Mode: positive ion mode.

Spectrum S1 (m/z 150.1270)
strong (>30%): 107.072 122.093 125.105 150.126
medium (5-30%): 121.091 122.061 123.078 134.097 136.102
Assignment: Ion formula C10H16N+; adduct and structure open. Some main peaks are unassigned, so the spectrum may be mixed. RT = 713 s

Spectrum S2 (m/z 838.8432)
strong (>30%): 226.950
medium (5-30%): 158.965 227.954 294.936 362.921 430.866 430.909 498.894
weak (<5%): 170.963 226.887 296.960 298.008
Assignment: Likely salt cluster ion: C12H8O20F6Na11+. RT = 714 s

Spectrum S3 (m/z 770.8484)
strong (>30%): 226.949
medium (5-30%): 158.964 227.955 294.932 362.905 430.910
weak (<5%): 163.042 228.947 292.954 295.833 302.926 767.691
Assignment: Likely salt cluster ion: C11H7O18F6Na10+. RT = 701 s

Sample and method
MS platform: maXis
Method: positive mode LC-MS/MS, maXis
Run type: blank
Study: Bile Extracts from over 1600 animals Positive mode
